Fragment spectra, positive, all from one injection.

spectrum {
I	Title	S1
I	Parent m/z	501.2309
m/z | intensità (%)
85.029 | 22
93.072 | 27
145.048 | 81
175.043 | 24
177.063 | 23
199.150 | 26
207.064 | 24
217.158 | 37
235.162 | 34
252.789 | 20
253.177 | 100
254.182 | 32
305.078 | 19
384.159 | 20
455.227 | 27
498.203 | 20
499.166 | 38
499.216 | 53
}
Ion formula probably C24H37O11+. Eluted at 3.2 min.

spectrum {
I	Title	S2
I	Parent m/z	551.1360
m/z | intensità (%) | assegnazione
105.019 | 9 | C3H5O4+
127.037 | 26 | C6H7O3+
145.025 | 8 | 
147.041 | 10 | C9H7O2+
153.016 | 18 | C7H5O4+
159.112 | 8 | 
167.065 | 9 | 
175.035 | 16 | 
177.054 | 31 | C10H9O3+
202.105 | 10 | 
207.068 | 47 | 
269.126 | 8 | 
302.105 | 9 | 
303.084 | 100 | C16H15O6+
304.076 | 35 | 
369.119 | 11 | C17H21O9+
548.216 | 8 | 
549.204 | 12 | 
}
Ion formula probably C25H27O14+. (p = 0.58). Eluted at 3.2 min.
Candidates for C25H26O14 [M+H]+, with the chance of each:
  COc1cc(C2Oc3cc(O)cc(O)c3C=C2OC2OC(COC(=O)CC(=O)O)C(O)C(O)C2O)ccc1O (10%)
  not listed (90%)

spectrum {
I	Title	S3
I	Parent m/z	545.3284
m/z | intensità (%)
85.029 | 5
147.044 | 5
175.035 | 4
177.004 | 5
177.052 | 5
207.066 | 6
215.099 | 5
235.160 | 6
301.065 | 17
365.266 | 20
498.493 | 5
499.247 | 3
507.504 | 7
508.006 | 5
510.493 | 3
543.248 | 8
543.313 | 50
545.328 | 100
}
Losses from the precursor: C6H12O6 to 365.266. Fragments with one fitting formula: 85.029 C4H5O2+. Eluted at 3.4 min.

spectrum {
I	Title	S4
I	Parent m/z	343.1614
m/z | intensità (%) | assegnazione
83.086 | 11 | C6H11+
105.015 | 10 | 
127.041 | 13 | 
167.069 | 8 | C9H11O3+
173.035 | 12 | 
179.102 | 10 | 
188.076 | 8 | 
196.091 | 14 | C8H15NNaO3+
252.086 | 10 | 
261.134 | 9 | 
264.074 | 8 | 
264.157 | 11 | 
274.242 | 8 | 
284.079 | 12 | 
301.059 | 8 | 
315.092 | 9 | 
327.132 | 9 | C16H20N2NaO4+ (loss of CH4)
343.161 | 100 | C17H24N2NaO4+ precursor
}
Ion C17H24N2NaO4+, likely [M+Na]+ of C17H24N2O4; structure open. Likely class: Carboxylic acids and derivatives. Another ion of the same compound would help confirm this. (p = 0.88). Eluted at 3.4 min.

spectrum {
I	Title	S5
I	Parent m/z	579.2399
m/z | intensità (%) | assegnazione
129.053 | 2 | 
151.040 | 2 | 
153.011 | 2 | 
191.059 | 2 | 
207.062 | 4 | 
218.928 | 2 | 
273.148 | 3 | 
338.110 | 2 | 
373.159 | 3 | 
407.129 | 2 | 
416.154 | 2 | 
433.181 | 9 | C21H30NaO8+
475.192 | 7 | 
493.204 | 87 | 
494.206 | 17 | 
495.217 | 3 | 
577.205 | 3 | 
579.241 | 100 | C27H40NaO12+ precursor
}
Ion C27H40NaO12+, likely [M+Na]+ of C27H40O12; structure open. Another ion of the same compound would help confirm this. (p = 0.78). Eluted at 3.5 min.

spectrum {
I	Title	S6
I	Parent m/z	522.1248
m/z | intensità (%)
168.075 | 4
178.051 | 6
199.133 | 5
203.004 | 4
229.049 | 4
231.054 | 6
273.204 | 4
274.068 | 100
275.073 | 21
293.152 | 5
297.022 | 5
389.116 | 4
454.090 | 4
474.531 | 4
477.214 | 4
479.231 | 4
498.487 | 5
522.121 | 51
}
Tentative formulas, best first: C23H24NO13+, score 0.40. Eluted at 3.8 min.

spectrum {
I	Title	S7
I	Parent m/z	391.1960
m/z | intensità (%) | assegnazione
101.058 | 16 | C5H9O2+
169.089 | 6 | 
187.096 | 100 | C9H15O4+
207.072 | 7 | 
227.035 | 8 | 
245.137 | 43 | C12H21O5+
270.051 | 6 | 
311.112 | 6 | C15H19O7+ (loss of C3H12O2)
311.132 | 8 | C12H23O9+ (loss of C6H8)
346.152 | 6 | 
348.898 | 7 | 
349.142 | 7 | 
359.071 | 6 | 
367.117 | 6 | 
368.075 | 12 | 
373.187 | 35 | C18H29O8+ (loss of H2O)
374.179 | 9 | 
389.112 | 6 | 
}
Ion C18H31O9+, likely [M+H]+ of C18H30O9; structure open. A better scan would help confirm this. (p = 0.87). Eluted at 3.8 min.
Candidates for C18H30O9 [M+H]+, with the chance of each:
  CC(COC(=O)CCCCC(=O)O)OCC(C)OC(=O)CCCCC(=O)O (13%)
  O=C(O)CCCCC(=O)OCCCOCCCOC(=O)CCCCC(=O)O (in silico) (5%)
  CC(COCC(C)OC(=O)CCCCC(=O)O)OC(=O)CCCCC(=O)O (in silico) (3%)
  not listed (79%)

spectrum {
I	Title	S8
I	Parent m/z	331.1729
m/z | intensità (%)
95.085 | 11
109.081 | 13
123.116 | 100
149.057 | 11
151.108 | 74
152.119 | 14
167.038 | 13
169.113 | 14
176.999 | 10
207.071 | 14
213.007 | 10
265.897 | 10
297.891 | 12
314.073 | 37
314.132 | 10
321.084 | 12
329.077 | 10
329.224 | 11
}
Ion formula probably C16H27O7+. Some main peaks are unassigned, so the spectrum may be mixed. Eluted at 3.9 min.

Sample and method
Source: Citrus sinensis
Acquired on: maXis 4G
Preparation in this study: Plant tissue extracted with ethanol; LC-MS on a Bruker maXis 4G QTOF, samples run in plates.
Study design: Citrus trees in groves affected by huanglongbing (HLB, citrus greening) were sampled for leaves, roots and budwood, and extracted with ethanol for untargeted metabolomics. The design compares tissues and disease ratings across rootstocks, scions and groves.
Hlb disease rating: 5
Material: Budwood
Strain: Valencia
Genotype: rootstock: Swingle
Title: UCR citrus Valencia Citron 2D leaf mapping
